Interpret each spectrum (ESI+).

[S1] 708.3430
79.0545 ... 2920 C6H7+
81.0337 ... 9999 C5H5O+
81.0700 ... 4946 C6H9+
83.0496 ... 3755 C5H7O+
91.0544 ... 2883 C7H7+
93.0701 ... 3154 C7H9+
95.0493 ... 9975 C6H7O+
105.0699 ... 2386 C8H9+
107.0858 ... 2409 C8H11+
109.0650 ... 5839 C7H9O+
117.0699 ... 3393 C9H9+
129.0701 ... 3044 C10H9+
131.0858 ... 4372 C10H11+
135.0808 ... 1990 C9H11O+
143.0858 ... 3513 C11H11+
145.1014 ... 2470 C11H13+
157.1015 ... 2191 C12H13+
169.0861 ... 3261 C9H13O3+
169.1017 ... 2771 C13H13+
183.1170 ... 2785 C14H15+
195.1172 ... 4506 C15H15+
211.1479 ... 2727 C16H19+
213.1280 ... 2115 C15H17O+
243.1377 ... 7133 C16H19O2+
253.1592 ... 4621 C18H21O+
271.1691 ... 2666 C18H23O2+
313.1792 ... 2507 C20H25O3+
331.1899 ... 5205 C20H27O4+
Likely formula C32H50O16 ([M+NH4]+, ion C32H54NO16+). RT = 3.2 min

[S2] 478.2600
59.0497 ... 3994 C3H7O+
81.0702 ... 1911 C6H9+
83.0493 ... 2016 C5H7O+
93.0702 ... 1716 C7H9+
95.0858 ... 1787 C7H11+
97.0650 ... 1899 C6H9O+
107.0859 ... 1949 C8H11+
109.0648 ... 1648 C7H9O+
119.0856 ... 1933 C9H11+
121.1013 ... 1719 C9H13+
125.0962 ... 1634 C8H13O+
126.0221 ... 9999 C2H8NO3S+
133.1012 ... 2215 C10H13+
147.1169 ... 1929 C11H15+
157.1016 ... 2257 C12H13+
159.1171 ... 1880 C12H15+
161.0964 ... 2556 C11H13O+
175.1115 ... 2010 C12H15O+
177.1277 ... 1627 C12H17O+
199.1484 ... 1887 C15H19+
208.0643 ... 2190 C7H14NO4S+
217.1590 ... 2267 C15H21O+
249.1104 ... 1676
335.2375 ... 4592 C24H31O+
353.2481 ... 6655 C24H33O2+
354.2505 ... 1711
460.2517 ... 1687 C26H38NO4S+ (H2O lost)
478.2615 ... 5273 C26H40NO5S+ (precursor)
Likely formula C26H39NO5S ([M+H]+, ion C26H40NO5S+). Likely class: Steroids and steroid derivatives. A better scan would help confirm this. RT = 3.2 min.
Chance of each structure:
- CC(CCC(=O)NCCS(=O)(=O)O)C1CCC2C3C=CC4=CC(=O)CCC4(C)C3CCC12C as [M+H]+ (in silico) 0.13
- CC(CCC(=O)NCCS(=O)(=O)O)C1CCC2C3C(O)CC4=CC(=O)CCC4(C)C3CCC12C as [M+H-H2O]+ 0.04
- something else 0.83

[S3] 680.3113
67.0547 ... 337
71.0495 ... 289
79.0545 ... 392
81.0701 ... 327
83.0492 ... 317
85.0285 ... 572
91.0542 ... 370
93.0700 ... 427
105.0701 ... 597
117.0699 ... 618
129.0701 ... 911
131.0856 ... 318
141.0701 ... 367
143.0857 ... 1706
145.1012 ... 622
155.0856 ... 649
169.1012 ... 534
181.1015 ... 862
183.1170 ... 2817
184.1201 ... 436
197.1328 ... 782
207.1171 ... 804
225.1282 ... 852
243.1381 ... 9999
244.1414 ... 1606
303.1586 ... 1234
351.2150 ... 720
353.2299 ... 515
Low-mass fragments fit 169.1012 C13H13+, 155.0856 C12H11+, 145.1012 C11H13+, 143.0857 C11H11+, 129.0701 C10H9+, 117.0699 C9H9+, 105.0701 C8H9+, 85.0285 C4H5O2+. RT = 3.2 min

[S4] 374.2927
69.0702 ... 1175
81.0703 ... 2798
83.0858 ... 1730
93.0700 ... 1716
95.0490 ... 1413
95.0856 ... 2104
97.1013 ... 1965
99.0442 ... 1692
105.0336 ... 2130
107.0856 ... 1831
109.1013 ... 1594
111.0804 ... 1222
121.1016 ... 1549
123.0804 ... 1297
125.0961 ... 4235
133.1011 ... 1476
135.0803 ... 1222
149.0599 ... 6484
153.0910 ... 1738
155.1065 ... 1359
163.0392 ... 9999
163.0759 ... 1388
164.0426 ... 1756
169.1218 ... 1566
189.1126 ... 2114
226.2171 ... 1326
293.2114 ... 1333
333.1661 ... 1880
Low-mass fragments fit 133.1011 C10H13+, 121.1016 C9H13+, 109.1013 C8H13+, 107.0856 C8H11+, 99.0442 C5H7O2+, 97.1013 C7H13+, 95.0856 C7H11+, 93.0700 C7H9+, 83.0858 C6H11+, 81.0703 C6H9+, 69.0702 C5H9+. RT = 3.2 min

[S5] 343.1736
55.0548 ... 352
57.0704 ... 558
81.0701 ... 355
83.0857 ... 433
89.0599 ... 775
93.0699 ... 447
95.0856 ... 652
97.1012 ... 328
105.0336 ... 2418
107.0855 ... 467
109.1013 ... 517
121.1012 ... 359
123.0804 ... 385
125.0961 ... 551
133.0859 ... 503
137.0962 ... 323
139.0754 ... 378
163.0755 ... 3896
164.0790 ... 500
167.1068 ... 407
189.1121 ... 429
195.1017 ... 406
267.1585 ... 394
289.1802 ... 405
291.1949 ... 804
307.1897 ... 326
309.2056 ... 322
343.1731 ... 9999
Low-mass fragments fit 137.0962 C9H13O+, 125.0961 C8H13O+, 121.1012 C9H13+, 109.1013 C8H13+, 107.0855 C8H11+, 97.1012 C7H13+, 95.0856 C7H11+, 93.0699 C7H9+, 89.0599 C4H9O2+, 83.0857 C6H11+, 81.0701 C6H9+, 57.0704 C4H9+, 55.0548 C4H7+. Formula candidates: C17H27O7+ 0.11. RT = 3.2 min

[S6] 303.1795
57.0340 ... 1891 C3H5O+
57.0704 ... 1043 C4H9+
60.0449 ... 1488
71.0131 ... 1640 C3H3O2+
81.0701 ... 292
89.0235 ... 9999 C3H5O3+
90.0266 ... 314
95.0857 ... 437 C7H11+
99.0441 ... 432 C5H7O2+
103.0390 ... 382
107.0859 ... 307
109.1012 ... 271
127.0754 ... 654 C7H11O2+
129.0546 ... 559 C6H9O3+
131.0340 ... 1186 C5H7O4+
137.0600 ... 233
145.0496 ... 993 C6H9O4+
145.0859 ... 805 C7H13O3+
155.0707 ... 252
173.0447 ... 1528 C7H9O5+
181.0652 ... 402
201.1118 ... 504 C10H17O4+
203.1794 ... 249
225.1485 ... 465 C13H21O3+ (C2H6O3 lost)
229.1075 ... 325
247.1184 ... 495 C11H19O6+ (C4H8 lost)
266.2475 ... 344
303.1802 ... 2141 C15H27O6+ (precursor)
Likely formula C15H26O6 ([M+H]+, ion C15H27O6+). RT = 3.2 min

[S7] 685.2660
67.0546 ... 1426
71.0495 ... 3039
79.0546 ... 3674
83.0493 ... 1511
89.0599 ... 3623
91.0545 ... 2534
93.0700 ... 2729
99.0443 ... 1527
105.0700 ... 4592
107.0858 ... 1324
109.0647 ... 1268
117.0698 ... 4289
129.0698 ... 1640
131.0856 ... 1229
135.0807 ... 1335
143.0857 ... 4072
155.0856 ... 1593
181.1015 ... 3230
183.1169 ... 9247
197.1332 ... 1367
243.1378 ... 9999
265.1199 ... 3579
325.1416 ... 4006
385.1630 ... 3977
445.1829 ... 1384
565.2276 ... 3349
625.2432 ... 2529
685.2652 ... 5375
Mass differences fit C2H4O2 to 625.2432. Low-mass fragments fit 155.0856 C12H11+, 143.0857 C11H11+, 135.0807 C9H11O+, 131.0856 C10H11+, 129.0698 C10H9+, 117.0698 C9H9+, 107.0858 C8H11+, 105.0700 C8H9+, 99.0443 C5H7O2+, 93.0700 C7H9+, 91.0545 C7H7+, 89.0599 C4H9O2+, 83.0493 C5H7O+, 79.0546 C6H7+, 71.0495 C4H7O+, 67.0546 C5H7+. RT = 3.2 min

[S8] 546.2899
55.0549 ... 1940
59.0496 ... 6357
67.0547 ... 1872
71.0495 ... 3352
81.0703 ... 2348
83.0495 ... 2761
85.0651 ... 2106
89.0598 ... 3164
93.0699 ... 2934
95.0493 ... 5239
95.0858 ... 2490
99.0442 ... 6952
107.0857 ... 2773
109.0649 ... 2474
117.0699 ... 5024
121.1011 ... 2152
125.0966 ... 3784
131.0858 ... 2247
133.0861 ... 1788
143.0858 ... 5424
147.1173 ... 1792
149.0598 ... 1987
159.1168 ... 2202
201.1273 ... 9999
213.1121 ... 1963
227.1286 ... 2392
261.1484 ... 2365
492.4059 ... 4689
Formula candidates: C26H44NO11+ 0.56. Top candidate: [M+NH4]+ of C26H40O11. Assuming C26H44NO11+: fragments: 261.1484 C16H21O3+, 227.1286 C12H19O4+, 213.1121 C11H17O4+, 201.1273 C14H17O+, 159.1168 C12H15+, 149.0598 C9H9O2+, 147.1173 C11H15+, 143.0858 C11H11+, 133.0861 C6H13O3+, 131.0858 C10H11+, 125.0966 C8H13O+, 121.1011 C9H13+, 117.0699 C9H9+, 109.0649 C7H9O+, 107.0857 C8H11+, 99.0442 C5H7O2+, 95.0858 C7H11+, 95.0493 C6H7O+, 93.0699 C7H9+, 89.0598 C4H9O2+, 85.0651 C5H9O+, 83.0495 C5H7O+, 81.0703 C6H9+, 71.0495 C4H7O+, 67.0547 C5H7+, 59.0496 C3H7O+, 55.0549 C4H7+. RT = 3.2 min

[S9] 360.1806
59.0496 ... 1031 C3H7O+
67.0546 ... 1269 C5H7+
71.0859 ... 1094 C5H11+
81.0702 ... 2044 C6H9+
83.0859 ... 1155 C6H11+
93.0700 ... 1455 C7H9+
95.0493 ... 1126 C6H7O+
95.0856 ... 3166 C7H11+
99.0442 ... 1302 C5H7O2+
99.0807 ... 1185 C6H11O+
105.0336 ... 5986 C7H5O+
107.0857 ... 1846 C8H11+
109.1012 ... 2470 C8H13+
119.0854 ... 1449 C9H11+
121.1012 ... 1733 C9H13+
123.0803 ... 1461 C8H11O+
125.0961 ... 1977 C8H13O+
133.1011 ... 1682 C10H13+
137.0962 ... 2378 C9H13O+
149.0599 ... 7382 C9H9O2+
151.1118 ... 1522 C10H15O+
155.1065 ... 2091 C9H15O2+
163.0755 ... 9999 C10H11O2+
163.1116 ... 1218 C11H15O+
165.0912 ... 1074 C10H13O2+
183.1019 ... 2335 C10H15O3+
289.1793 ... 1323 C18H25O3+ (C2HNO2 lost)
307.1906 ... 2196
Best ion formula, uncertain: C20H26NO5+. RT = 3.2 min

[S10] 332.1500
67.0547 ... 198
71.0858 ... 143
73.0288 ... 821 C3H5O2+
81.0701 ... 388
91.0543 ... 175
93.0700 ... 267
95.0856 ... 335
97.0650 ... 135
99.0805 ... 148
105.0336 ... 1235 C7H5O+
107.0856 ... 178
109.0647 ... 133
109.1012 ... 217
119.0856 ... 138
121.1012 ... 161
123.0806 ... 197
140.0141 ... 3601
141.0179 ... 193
149.0599 ... 9999 C9H9O2+
150.0632 ... 967
163.0753 ... 352
175.0755 ... 357
177.0289 ... 4384
178.0322 ... 201
193.0860 ... 1079 C11H13O3+
194.0892 ... 172
277.2155 ... 139
279.2316 ... 265
Best ion formula, uncertain: C18H22NO5+. RT = 3.2 min

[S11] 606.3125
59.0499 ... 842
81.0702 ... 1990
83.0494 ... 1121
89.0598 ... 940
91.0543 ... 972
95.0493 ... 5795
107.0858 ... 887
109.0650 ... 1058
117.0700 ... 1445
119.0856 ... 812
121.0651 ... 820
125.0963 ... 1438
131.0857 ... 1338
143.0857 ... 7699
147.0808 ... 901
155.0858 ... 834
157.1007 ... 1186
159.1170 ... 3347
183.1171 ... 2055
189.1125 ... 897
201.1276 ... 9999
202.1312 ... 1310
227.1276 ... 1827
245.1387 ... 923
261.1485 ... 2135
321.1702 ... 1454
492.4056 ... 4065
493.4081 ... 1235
Formula candidates: C28H48NO13+ 0.59. Top candidate: [M+NH4]+ of C28H44O13. Assuming C28H48NO13+: main product ions: 321.1702 C18H25O5+, 261.1485 C16H21O3+, 245.1387 C12H21O5+, 227.1276 C12H19O4+, 201.1276 C14H17O+, 189.1125 C9H17O4+, 183.1171 C14H15+, 159.1170 C12H15+, 157.1007 C12H13+, 155.0858 C12H11+, 147.0808 C10H11O+, 143.0857 C11H11+, 131.0857 C10H11+, 125.0963 C8H13O+, 121.0651 C8H9O+, 119.0856 C9H11+, 117.0700 C9H9+, 109.0650 C7H9O+, 107.0858 C8H11+, 95.0493 C6H7O+, 91.0543 C7H7+, 89.0598 C4H9O2+, 83.0494 C5H7O+, 81.0702 C6H9+, 59.0499 C3H7O+. RT = 3.2 min

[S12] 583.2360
79.0545 ... 1064 C6H7+
81.0701 ... 1246 C6H9+
83.0494 ... 984 C5H7O+
91.0543 ... 1016 C7H7+
93.0700 ... 763 C7H9+
95.0493 ... 4917 C6H7O+
105.0700 ... 996 C8H9+
117.0700 ... 2942 C9H9+
121.0649 ... 1016 C8H9O+
128.0620 ... 853
129.0702 ... 1004 C10H9+
131.0857 ... 1937 C10H11+
143.0857 ... 9999 C11H11+
144.0889 ... 1335
147.0806 ... 881 C10H11O+
155.0856 ... 1544 C12H11+
157.1014 ... 1310 C12H13+
159.1171 ... 2418 C12H15+
183.1169 ... 2023 C14H15+
201.1275 ... 5190 C14H17O+
283.1304 ... 1483 C16H20NaO3+
343.1522 ... 2032 C18H24NaO5+
403.1730 ... 2820 C20H28NaO7+
463.1942 ... 3227 C22H32NaO9+
464.1971 ... 893
523.2151 ... 4992 C24H36NaO11+ (C2H4O2 lost)
524.2189 ... 1323
583.2366 ... 7270 C26H40NaO13+ (precursor)
Best ion formula, uncertain: C26H40NaO13+. RT = 3.2 min

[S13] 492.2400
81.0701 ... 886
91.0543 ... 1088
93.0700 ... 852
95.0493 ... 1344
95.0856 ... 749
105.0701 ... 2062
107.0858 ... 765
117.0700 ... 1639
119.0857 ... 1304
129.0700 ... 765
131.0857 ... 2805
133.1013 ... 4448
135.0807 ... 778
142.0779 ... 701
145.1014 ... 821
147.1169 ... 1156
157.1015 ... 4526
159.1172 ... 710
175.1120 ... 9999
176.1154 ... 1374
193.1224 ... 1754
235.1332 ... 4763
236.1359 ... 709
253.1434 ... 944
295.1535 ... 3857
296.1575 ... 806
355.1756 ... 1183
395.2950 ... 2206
Low-mass fragments fit 159.1172 C12H15+, 157.1015 C12H13+, 147.1169 C11H15+, 145.1014 C11H13+, 135.0807 C9H11O+, 133.1013 C10H13+, 131.0857 C10H11+, 129.0700 C10H9+, 119.0857 C9H11+, 117.0700 C9H9+, 107.0858 C8H11+, 105.0701 C8H9+, 95.0856 C7H11+, 95.0493 C6H7O+, 93.0700 C7H9+, 91.0543 C7H7+, 81.0701 C6H9+. RT = 3.2 min

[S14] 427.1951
57.0340 ... 196
59.0497 ... 2015 C3H7O+
81.0702 ... 113
89.0599 ... 375
93.0700 ... 105
95.0855 ... 118
99.0442 ... 300
101.0235 ... 795 C4H5O3+
101.0599 ... 642 C5H9O2+
105.0336 ... 1682 C7H5O+
106.0369 ... 113
107.0855 ... 101
109.1013 ... 103
113.0599 ... 343
117.0911 ... 442 C6H13O2+
125.0962 ... 101
141.0547 ... 241
145.0496 ... 700 C6H9O4+
149.0599 ... 9999 C9H9O2+
150.0633 ... 905
159.0453 ... 271
159.0654 ... 1595 C7H11O4+
163.0756 ... 1239 C10H11O2+
164.0792 ... 117
193.0861 ... 840 C11H13O3+
194.0897 ... 109
275.1280 ... 158
351.1440 ... 345
Best ion formula, uncertain: C21H31O9+. This ion alone may not settle the call. RT = 3.2 min

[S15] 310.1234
67.0546 ... 357
71.0131 ... 1492
71.0859 ... 458 C5H11+
81.0702 ... 369
82.9895 ... 455 H4O3P+
83.0858 ... 326
93.0700 ... 372
95.0856 ... 412 C7H11+
99.0805 ... 494 C6H11O+
100.0216 ... 5527 C4H6NS+
105.0336 ... 321
107.0856 ... 409 C8H11+
109.1012 ... 407 C8H13+
116.0166 ... 4065 C4H6NOS+
118.0322 ... 4687 C4H8NOS+
119.0856 ... 305
125.0962 ... 384
133.1012 ... 364
141.0910 ... 311
155.1069 ... 314
163.0756 ... 335
166.9564 ... 9999 C3H4O4PS+
167.9594 ... 348
197.9984 ... 356
223.0193 ... 521 C7H12O4PS+ (C5H13N lost)
254.0611 ... 357
275.2004 ... 787
293.2106 ... 788
Likely formula C12H24NO4PS ([M+H]+, ion C12H25NO4PS+). A better scan would help confirm this. RT = 3.2 min

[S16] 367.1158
57.0704 ... 304
59.0497 ... 113
59.0609 ... 193
71.0496 ... 104
81.0701 ... 132
87.0443 ... 111
93.0701 ... 118
99.0442 ... 311
105.0337 ... 263
107.0857 ... 121
109.1013 ... 102
134.9841 ... 336
149.0599 ... 932 C9H9O2+
152.9949 ... 2254
157.1228 ... 105
162.9793 ... 2226
163.0755 ... 134
163.9829 ... 105
180.9898 ... 9999
181.9931 ... 371
199.0004 ... 441
237.0525 ... 858 C13H10NaO3+
255.0630 ... 158
275.2007 ... 114
311.1249 ... 353
349.2012 ... 104
367.1156 ... 5590 C19H20NaO6+ (precursor)
Best ion formula, uncertain: C19H20NaO6+. A better scan would help confirm this. RT = 3.2 min

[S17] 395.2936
81.0702 ... 3247 C6H9+
93.0700 ... 2423 C7H9+
95.0857 ... 3413 C7H11+
105.0337 ... 3420 C7H5O+
105.0700 ... 1933 C8H9+
107.0857 ... 3325 C8H11+
109.1013 ... 2491 C8H13+
119.0857 ... 1908 C9H11+
121.1013 ... 1918 C9H13+
125.0961 ... 2817 C8H13O+
127.1119 ... 2390 C8H15O+
133.1013 ... 2057 C10H13+
145.1013 ... 2824 C11H13+
147.1169 ... 1838 C11H15+
149.0602 ... 3432 C9H9O2+
155.1072 ... 1980 C9H15O2+
157.1016 ... 3078 C12H13+
159.1171 ... 3086 C12H15+
163.0755 ... 3120 C10H11O2+
183.1167 ... 2253 C14H15+
185.1329 ... 1905 C14H17+
197.1324 ... 1792 C15H17+
199.1487 ... 1855 C15H19+
211.1489 ... 3525 C16H19+
213.1640 ... 1857 C16H21+
239.1802 ... 2357 C18H23+
253.1951 ... 2539 C19H25+
395.2939 ... 9999 C27H39O2+ (precursor)
Best ion formula, uncertain: C27H39O2+. RT = 3.2 min.
Chance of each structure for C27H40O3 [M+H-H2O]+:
- Calcipotriol, C=C1C(=CC=C2CCCC3(C)C2CCC3C(C)C=CC(O)C2CC2)CC(O)CC1O 0.30
- something else 0.70

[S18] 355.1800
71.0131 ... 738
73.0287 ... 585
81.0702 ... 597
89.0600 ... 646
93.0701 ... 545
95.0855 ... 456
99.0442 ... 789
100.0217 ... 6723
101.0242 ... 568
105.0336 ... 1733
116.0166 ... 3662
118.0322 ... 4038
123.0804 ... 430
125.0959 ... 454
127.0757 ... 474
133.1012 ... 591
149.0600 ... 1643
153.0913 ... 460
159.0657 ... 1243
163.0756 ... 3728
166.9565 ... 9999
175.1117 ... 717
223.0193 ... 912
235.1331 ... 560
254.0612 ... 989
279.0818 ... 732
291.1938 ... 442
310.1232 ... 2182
Mass differences fit C2H7N to 310.1232. Low-mass fragments fit 133.1012 C10H13+, 99.0442 C5H7O2+, 93.0701 C7H9+, 89.0600 C4H9O2+, 81.0702 C6H9+, 73.0287 C3H5O2+, 71.0131 C3H3O2+. RT = 3.2 min

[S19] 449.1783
81.0702 ... 97 C6H9+
83.0493 ... 81 C5H7O+
89.0599 ... 118 C4H9O2+
91.0544 ... 184 C7H7+
93.0701 ... 111 C7H9+
95.0493 ... 132 C6H7O+
97.1011 ... 76 C7H13+
105.0337 ... 137 C7H5O+
105.0700 ... 265 C8H9+
107.0858 ... 161 C8H11+
121.1015 ... 105 C9H13+
125.0966 ... 109 C8H13O+
131.0857 ... 354 C10H11+
133.0647 ... 189 C9H9O+
133.1013 ... 402 C10H13+
134.0685 ... 113
149.0599 ... 341 C9H9O2+
149.0963 ... 506 C10H13O+
150.0628 ... 99
191.1063 ... 89 C12H15O2+
209.1175 ... 221 C12H17O3+
229.0686 ... 772 C8H14NaO6+
233.0789 ... 179 C11H14NaO4+
269.1386 ... 77 C14H21O5+
327.1409 ... 78 C14H24NaO7+
333.0945 ... 1337 C15H18NaO7+
334.0970 ... 195
449.1786 ... 9999 C21H30NaO9+ (precursor)
Likely formula C21H30O9 ([M+Na]+, ion C21H30NaO9+). This ion alone may not settle the call. RT = 3.3 min

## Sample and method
Sample origin: Homo sapiens
Instrument: Q Exactive
Study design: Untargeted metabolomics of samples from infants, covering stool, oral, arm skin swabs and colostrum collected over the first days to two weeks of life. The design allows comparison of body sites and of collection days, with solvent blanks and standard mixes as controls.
Material: feces
Extract: ethanol-water (9:1)
Method: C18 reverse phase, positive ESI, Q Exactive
Time: day 6
Repository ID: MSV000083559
